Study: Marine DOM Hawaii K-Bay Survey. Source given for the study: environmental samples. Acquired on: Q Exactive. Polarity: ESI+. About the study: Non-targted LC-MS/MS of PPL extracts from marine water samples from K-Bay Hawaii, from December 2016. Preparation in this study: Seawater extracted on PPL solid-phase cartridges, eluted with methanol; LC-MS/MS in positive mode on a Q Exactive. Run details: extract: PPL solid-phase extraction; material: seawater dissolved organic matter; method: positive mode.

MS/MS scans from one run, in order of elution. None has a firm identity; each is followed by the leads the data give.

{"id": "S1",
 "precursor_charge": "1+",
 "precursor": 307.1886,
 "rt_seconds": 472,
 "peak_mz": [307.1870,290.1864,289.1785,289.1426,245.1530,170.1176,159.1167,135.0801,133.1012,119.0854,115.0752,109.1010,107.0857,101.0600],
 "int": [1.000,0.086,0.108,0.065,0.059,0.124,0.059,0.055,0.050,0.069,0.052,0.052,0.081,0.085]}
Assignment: Low-mass fragments fit 159.1167 C12H15+, 133.1012 C10H13+, 119.0854 C9H11+, 109.1010 C8H13+, 107.0857 C8H11+, 101.0600 C5H9O2+.

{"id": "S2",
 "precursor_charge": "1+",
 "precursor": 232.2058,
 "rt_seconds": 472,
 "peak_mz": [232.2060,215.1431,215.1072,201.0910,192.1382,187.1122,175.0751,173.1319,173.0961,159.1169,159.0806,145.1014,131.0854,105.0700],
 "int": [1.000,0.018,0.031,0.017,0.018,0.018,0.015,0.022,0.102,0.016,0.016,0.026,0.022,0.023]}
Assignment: Low-mass fragments fit 173.1319 C13H17+, 159.1169 C12H15+, 145.1014 C11H13+, 131.0854 C10H11+, 105.0700 C8H9+.

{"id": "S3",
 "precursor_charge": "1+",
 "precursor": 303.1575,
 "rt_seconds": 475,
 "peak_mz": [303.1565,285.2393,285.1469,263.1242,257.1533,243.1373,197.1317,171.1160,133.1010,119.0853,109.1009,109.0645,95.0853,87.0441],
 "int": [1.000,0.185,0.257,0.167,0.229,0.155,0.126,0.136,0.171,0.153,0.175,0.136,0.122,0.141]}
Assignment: Low-mass fragments fit 133.1010 C10H13+, 119.0853 C9H11+, 109.1009 C8H13+, 95.0853 C7H11+, 87.0441 C4H7O2+.

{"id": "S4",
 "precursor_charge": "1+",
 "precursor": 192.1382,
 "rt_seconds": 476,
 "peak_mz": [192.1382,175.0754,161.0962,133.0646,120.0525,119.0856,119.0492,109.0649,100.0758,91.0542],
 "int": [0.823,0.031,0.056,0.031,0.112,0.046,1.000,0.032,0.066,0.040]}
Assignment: Unknown.

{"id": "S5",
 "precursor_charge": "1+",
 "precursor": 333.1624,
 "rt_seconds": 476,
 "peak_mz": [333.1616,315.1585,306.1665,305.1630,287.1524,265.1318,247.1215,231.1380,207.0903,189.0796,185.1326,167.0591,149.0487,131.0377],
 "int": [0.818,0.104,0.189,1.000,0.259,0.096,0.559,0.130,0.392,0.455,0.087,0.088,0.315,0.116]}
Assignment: No annotation.

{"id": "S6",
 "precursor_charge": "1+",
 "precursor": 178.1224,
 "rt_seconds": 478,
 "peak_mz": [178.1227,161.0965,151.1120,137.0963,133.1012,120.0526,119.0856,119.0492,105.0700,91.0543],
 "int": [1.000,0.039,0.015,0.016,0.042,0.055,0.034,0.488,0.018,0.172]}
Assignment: Low-mass fragments fit 133.1012 C10H13+, 119.0856 C9H11+, 91.0543 C7H7+.

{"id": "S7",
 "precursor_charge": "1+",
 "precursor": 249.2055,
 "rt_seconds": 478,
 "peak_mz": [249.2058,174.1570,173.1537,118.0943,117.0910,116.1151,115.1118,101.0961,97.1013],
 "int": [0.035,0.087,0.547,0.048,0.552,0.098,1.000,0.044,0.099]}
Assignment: No confident match or formula.

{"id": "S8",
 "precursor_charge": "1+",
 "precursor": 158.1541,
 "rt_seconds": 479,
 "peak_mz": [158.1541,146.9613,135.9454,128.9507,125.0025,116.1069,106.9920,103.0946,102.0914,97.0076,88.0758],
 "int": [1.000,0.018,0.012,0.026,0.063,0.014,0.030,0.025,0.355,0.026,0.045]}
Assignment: Low-mass fragments fit 88.0758 C4H10NO+.

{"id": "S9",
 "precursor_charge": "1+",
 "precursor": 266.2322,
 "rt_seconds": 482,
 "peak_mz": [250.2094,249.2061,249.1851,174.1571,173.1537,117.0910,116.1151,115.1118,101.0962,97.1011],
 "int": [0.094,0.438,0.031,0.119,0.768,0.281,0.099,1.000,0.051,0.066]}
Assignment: Not annotated.

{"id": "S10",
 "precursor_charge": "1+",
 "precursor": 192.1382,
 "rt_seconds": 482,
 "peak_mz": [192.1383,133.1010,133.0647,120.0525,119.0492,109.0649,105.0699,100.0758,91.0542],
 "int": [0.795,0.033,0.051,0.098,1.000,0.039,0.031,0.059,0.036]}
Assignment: Not annotated.

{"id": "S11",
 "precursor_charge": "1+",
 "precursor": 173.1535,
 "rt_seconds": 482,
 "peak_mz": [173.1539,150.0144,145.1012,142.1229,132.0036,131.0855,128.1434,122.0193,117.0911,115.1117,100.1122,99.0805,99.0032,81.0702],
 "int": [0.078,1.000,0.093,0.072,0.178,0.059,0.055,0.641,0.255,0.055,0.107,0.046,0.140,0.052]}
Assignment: Low-mass fragments fit 128.1434 C8H18N+, 100.1122 C6H14N+.

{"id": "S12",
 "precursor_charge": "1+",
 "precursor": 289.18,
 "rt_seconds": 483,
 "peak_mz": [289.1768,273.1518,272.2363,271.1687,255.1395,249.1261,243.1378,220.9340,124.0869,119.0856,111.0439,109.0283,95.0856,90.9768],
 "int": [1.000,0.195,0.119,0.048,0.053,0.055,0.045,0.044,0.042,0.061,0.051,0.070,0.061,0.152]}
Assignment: Low-mass fragments fit 119.0856 C9H11+, 95.0856 C7H11+.

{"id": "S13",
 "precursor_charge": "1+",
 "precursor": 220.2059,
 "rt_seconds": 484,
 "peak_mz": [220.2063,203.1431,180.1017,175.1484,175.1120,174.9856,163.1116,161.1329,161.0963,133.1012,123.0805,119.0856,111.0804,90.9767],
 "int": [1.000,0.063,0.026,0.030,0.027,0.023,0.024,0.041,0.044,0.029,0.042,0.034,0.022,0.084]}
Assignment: Low-mass fragments fit 161.1329 C12H17+, 133.1012 C10H13+, 119.0856 C9H11+.

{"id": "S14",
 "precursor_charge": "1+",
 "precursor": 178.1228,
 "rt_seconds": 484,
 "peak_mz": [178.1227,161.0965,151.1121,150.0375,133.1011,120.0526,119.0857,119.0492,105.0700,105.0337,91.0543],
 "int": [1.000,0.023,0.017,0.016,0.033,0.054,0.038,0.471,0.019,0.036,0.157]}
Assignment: Low-mass fragments fit 133.1011 C10H13+, 119.0857 C9H11+, 91.0543 C7H7+.

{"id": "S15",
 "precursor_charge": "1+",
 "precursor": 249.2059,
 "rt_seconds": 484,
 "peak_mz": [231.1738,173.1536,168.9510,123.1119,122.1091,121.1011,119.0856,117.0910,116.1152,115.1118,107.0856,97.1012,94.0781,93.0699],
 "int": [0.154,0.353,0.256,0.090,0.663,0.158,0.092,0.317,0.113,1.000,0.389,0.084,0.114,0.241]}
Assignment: Unknown.

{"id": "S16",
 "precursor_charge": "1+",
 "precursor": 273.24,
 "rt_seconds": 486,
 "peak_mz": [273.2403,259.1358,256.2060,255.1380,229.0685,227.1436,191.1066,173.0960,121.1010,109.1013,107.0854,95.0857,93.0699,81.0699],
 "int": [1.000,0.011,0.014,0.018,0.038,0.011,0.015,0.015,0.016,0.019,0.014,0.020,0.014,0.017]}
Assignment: Unknown.

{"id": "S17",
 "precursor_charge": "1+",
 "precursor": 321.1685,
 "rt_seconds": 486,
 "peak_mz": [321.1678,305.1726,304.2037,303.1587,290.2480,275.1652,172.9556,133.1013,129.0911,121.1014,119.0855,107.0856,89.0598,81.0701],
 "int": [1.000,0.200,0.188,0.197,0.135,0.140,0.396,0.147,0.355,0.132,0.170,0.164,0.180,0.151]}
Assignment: Low-mass fragments fit 133.1013 C10H13+, 121.1014 C9H13+, 119.0855 C9H11+, 107.0856 C8H11+, 89.0598 C4H9O2+, 81.0701 C6H9+.

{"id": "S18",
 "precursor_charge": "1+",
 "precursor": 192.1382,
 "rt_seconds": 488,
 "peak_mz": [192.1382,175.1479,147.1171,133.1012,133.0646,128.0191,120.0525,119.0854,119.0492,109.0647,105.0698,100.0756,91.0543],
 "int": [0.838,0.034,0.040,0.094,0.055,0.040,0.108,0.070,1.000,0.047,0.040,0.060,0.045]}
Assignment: Low-mass fragments fit 133.1012 C10H13+, 119.0854 C9H11+. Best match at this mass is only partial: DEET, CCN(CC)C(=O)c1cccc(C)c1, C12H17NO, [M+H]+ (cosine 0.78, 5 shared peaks).

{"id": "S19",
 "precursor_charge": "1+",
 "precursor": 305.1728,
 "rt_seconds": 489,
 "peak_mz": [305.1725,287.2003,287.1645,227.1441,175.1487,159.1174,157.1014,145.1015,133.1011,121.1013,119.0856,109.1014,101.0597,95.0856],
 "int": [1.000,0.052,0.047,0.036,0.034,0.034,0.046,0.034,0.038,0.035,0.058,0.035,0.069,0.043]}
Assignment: Low-mass fragments fit 133.1011 C10H13+, 121.1013 C9H13+, 119.0856 C9H11+, 109.1014 C8H13+, 95.0856 C7H11+.

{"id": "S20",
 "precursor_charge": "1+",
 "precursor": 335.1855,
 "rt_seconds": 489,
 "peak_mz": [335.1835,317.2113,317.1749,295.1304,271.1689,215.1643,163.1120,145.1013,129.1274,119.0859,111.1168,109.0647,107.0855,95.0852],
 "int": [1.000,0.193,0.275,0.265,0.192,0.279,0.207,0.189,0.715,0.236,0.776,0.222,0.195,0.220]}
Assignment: Low-mass fragments fit 145.1013 C11H13+, 119.0859 C9H11+, 111.1168 C8H15+, 107.0855 C8H11+, 95.0852 C7H11+.

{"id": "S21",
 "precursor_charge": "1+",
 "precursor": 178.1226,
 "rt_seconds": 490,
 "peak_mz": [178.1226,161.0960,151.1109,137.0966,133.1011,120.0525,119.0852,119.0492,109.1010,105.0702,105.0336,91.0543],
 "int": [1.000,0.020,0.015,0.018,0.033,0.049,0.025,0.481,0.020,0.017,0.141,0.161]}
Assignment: Low-mass fragments fit 133.1011 C10H13+, 119.0852 C9H11+, 91.0543 C7H7+.

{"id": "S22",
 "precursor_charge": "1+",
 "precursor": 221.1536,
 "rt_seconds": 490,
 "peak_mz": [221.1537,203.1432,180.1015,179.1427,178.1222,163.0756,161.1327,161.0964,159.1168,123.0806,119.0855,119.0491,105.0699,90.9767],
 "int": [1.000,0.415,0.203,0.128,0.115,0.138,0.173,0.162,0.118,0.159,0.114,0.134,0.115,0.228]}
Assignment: Low-mass fragments fit 161.1327 C12H17+, 159.1168 C12H15+, 119.0855 C9H11+, 105.0699 C8H9+.

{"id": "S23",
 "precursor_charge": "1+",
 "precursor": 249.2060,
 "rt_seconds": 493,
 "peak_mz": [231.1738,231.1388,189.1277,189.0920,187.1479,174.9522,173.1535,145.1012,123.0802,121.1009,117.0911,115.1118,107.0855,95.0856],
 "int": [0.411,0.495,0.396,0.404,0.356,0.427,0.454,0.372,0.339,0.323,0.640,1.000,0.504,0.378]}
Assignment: Not annotated.

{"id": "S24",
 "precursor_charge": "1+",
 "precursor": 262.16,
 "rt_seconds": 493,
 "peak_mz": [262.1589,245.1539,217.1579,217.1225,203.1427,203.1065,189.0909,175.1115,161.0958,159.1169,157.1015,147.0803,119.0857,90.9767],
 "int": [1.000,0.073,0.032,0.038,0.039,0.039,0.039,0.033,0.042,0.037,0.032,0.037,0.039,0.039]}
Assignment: Low-mass fragments fit 157.1015 C12H13+.

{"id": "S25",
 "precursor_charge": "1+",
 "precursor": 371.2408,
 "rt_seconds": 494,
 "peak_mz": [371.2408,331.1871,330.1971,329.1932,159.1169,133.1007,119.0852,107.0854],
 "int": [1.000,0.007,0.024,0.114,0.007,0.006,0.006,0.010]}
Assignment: Low-mass fragments fit 159.1169 C12H15+, 133.1007 C10H13+, 107.0854 C8H11+.

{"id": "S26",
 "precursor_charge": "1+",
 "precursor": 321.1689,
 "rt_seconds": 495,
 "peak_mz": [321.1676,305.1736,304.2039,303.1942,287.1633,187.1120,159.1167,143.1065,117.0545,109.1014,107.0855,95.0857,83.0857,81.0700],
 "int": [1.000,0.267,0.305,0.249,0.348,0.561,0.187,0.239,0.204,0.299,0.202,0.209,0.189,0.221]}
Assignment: Low-mass fragments fit 159.1167 C12H15+, 117.0545 C5H9O3+, 109.1014 C8H13+, 107.0855 C8H11+, 95.0857 C7H11+, 83.0857 C6H11+, 81.0700 C6H9+.

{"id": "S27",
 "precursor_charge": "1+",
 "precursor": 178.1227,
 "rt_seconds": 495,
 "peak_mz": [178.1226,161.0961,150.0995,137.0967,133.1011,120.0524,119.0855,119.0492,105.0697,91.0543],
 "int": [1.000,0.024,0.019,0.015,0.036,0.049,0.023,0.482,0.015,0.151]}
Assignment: Low-mass fragments fit 133.1011 C10H13+, 91.0543 C7H7+.

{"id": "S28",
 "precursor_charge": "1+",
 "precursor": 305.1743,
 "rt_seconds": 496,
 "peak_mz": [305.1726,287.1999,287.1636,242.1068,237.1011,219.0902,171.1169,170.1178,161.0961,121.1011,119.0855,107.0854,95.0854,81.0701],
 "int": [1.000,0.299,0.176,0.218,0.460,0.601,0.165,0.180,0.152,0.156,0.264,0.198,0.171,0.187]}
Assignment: Low-mass fragments fit 171.1169 C13H15+, 121.1011 C9H13+, 119.0855 C9H11+, 107.0854 C8H11+, 95.0854 C7H11+, 81.0701 C6H9+.

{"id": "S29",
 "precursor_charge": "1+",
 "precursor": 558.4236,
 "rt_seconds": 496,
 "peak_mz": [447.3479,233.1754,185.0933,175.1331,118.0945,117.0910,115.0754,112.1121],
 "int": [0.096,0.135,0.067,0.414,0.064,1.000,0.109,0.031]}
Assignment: No annotation.
